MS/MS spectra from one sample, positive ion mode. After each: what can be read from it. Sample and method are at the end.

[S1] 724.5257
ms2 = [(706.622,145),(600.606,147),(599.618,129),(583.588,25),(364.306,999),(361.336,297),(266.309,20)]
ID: Ion formula C41H75NO7P+; adduct and structure open. This scan alone may not settle the call. tR 3373 s.

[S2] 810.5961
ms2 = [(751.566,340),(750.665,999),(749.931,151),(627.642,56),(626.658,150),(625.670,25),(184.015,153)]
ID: Tentative composition C46H85NO8P+. This scan alone may not settle the call. Much of the strong signal is not assigned to this ion. tR 3386 s.

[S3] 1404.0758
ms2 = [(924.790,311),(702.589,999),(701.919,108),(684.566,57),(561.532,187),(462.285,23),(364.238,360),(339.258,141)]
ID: Ion formula C78H153N2O14P2+; adduct and structure open. This ion alone may not settle the call. Much of the strong signal is not assigned to this ion. tR 3470 s.

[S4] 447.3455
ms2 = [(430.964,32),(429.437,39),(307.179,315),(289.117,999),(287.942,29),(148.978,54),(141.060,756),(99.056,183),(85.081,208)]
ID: Tentative composition C28H47O4+. This scan alone may not settle the call. Much of the strong signal is not assigned to this ion. tR 3423 s.

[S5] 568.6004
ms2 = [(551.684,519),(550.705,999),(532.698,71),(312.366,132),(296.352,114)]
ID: Reads as inorganic or metal-containing ion. tR 3424 s.

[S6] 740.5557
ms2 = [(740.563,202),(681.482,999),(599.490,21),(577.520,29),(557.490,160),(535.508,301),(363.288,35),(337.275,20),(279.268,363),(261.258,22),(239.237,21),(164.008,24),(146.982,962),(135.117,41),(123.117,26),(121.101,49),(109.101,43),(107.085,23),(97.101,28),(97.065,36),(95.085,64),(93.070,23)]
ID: C40H80NNaO7P+; most likely C40H80NO7P as [M+Na]+. No structure assigned. Class: Glycerophospholipids. tR 3443 s.
Assigned peaks: 740.563 C40H80NNaO7P+ precursor; 681.482 C37H71NaO7P+ (C3H9N lost); 279.268 C19H35O+; 146.982 C2H5NaO4P+; 135.117 C10H15+; 121.101 C9H13+; 109.101 C8H13+; 95.085 C7H11+

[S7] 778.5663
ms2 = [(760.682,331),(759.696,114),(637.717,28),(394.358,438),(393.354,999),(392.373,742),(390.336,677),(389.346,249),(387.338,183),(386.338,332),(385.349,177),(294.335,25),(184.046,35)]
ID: Tentative composition C45H79NO7P+. The selected precursor is its M+2 isotope peak. tR 3464 s.

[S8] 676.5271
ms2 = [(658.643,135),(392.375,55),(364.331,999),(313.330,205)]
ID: Tentative composition C37H75NO7P+. This scan alone may not settle the call. tR 3455 s.

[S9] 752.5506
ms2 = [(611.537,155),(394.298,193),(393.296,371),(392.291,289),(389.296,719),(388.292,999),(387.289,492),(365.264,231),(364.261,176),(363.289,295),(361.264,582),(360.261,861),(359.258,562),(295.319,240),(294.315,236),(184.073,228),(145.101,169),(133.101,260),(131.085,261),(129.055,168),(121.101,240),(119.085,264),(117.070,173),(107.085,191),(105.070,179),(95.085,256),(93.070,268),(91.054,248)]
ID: Fragments with one fitting formula: 145.101 C11H13+, 133.101 C10H13+, 131.085 C10H11+, 129.055 C6H9O3+, 121.101 C9H13+, 119.085 C9H11+, 117.070 C9H9+, 107.085 C8H11+, 105.070 C8H9+, 95.085 C7H11+, 93.070 C7H9+, 91.054 C7H7+. tR 3403 s.

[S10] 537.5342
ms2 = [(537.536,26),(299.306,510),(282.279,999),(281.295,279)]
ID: Likely N-[2-(hexadecanoylamino)ethyl]hexadecanamide, CCCCCCCCCCCCCCCC(=O)NCCNC(=O)CCCCCCCCCCCCCCC or a close isomer (C34H68N2O2, [M+H]+). Class: Fatty Acyls. tR 3439 s.
Ranked candidates for C34H68N2O2 [M+H]+: N-[2-(hexadecanoylamino)ethyl]hexadecanamide, CCCCCCCCCCCCCCCC(=O)NCCNC(=O)CCCCCCCCCCCCCCC, p=0.73; 2-hexyl-N-[2-(2-hexyldecanoylamino)ethyl]decanamide, CCCCCCCCC(CCCCCC)C(=O)NCCNC(=O)C(CCCCCC)CCCCCCCC, p=0.04; something else, p=0.23
Assigned peaks: 537.536 C34H69N2O2+ precursor; 299.306 C18H39N2O+; 282.279 C18H36NO+; 281.295 C18H37N2+

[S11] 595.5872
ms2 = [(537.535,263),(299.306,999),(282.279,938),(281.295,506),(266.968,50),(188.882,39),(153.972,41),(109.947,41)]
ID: Tentative formulas, best first: C36H75N4O2+ 0.47. tR 3440 s.

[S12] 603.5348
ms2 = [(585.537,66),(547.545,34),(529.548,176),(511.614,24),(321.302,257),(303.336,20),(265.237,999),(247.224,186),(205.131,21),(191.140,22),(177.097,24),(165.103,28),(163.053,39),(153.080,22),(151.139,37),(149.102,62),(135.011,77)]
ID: Tentative composition C39H71O4+. This scan alone may not settle the call. tR 3394 s.

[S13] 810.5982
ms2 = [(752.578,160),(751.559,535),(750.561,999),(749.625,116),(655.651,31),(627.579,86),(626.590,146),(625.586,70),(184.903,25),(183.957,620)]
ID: Tentative composition C46H85NO8P+. This scan alone may not settle the call. tR 3458 s.

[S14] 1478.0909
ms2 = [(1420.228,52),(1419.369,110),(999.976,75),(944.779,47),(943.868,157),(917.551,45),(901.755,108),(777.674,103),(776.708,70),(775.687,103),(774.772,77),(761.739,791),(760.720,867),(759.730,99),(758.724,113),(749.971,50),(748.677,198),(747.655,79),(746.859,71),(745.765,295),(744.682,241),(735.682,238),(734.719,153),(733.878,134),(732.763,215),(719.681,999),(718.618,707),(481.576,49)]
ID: Tentative composition C82H156N2NaO14P2+. This ion alone may not settle the call. Much of the strong signal is not assigned to this ion. tR 3469 s.

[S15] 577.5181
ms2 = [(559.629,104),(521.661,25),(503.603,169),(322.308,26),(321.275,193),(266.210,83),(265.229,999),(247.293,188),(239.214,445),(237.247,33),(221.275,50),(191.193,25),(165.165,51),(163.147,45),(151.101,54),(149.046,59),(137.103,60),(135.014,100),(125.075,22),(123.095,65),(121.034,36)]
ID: Ion formula C37H69O4+; adduct and structure open. This scan alone may not settle the call. tR 3373 s.

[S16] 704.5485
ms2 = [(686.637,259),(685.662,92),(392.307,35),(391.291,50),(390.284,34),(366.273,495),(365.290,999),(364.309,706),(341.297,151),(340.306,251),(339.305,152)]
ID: Tentative composition C39H77NO7P+. The selected precursor is its M+2 isotope peak. tR 3467 s.

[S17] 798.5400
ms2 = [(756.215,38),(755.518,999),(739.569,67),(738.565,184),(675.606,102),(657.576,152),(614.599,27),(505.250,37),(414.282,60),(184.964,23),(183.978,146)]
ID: Ion formula C45H78NNaO7P+; adduct and structure open. This scan alone may not settle the call. tR 3465 s.

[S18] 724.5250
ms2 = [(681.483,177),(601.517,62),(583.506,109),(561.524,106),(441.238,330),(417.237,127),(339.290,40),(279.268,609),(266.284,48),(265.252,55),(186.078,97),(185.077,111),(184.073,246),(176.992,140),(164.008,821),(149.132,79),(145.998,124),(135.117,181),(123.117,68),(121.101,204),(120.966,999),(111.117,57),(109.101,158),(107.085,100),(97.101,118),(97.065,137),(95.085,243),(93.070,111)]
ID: Ion formula C39H76NNaO7P+; adduct and structure open. tR 3468 s.
Assigned peaks: 681.483 C37H71NaO7P+ (C2H5N lost); 601.517 C37H70NaO4+; 583.506 C37H68NaO3+; 561.524 C37H69O3+; 441.238 C21H39NaO6P+; 417.237 C19H39NaO6P+; 279.268 C19H35O+; 266.284 C18H36N+; 265.252 C18H33O+; 176.992 C3H7NaO5P+; 164.008 C2H8NNaO4P+; 149.132 C11H17+; 145.998 C2H6NNaO3P+; 135.117 C10H15+; 123.117 C9H15+; 121.101 C9H13+; 111.117 C8H15+; 109.101 C8H13+; 107.085 C8H11+; 97.101 C7H13+; 97.065 C6H9O+; 95.085 C7H11+; 93.070 C7H9+

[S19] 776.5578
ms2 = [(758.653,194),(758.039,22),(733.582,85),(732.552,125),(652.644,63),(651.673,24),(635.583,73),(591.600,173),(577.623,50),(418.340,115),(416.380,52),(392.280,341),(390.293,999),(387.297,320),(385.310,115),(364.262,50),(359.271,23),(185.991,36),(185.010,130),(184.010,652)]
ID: Tentative composition C45H79NO7P+. This scan alone may not settle the call. tR 3437 s.

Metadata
Species: Homo sapiens
Instrument: LTQ Orbitrap Velos
Preparation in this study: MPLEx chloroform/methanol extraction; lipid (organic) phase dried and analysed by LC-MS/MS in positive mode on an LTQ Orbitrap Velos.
Treatment: MERS-CoV expressing RFP infection
Method: lipidomics, positive mode
Material: Calu-3 2B4 cells
Time: 18 hours
Title: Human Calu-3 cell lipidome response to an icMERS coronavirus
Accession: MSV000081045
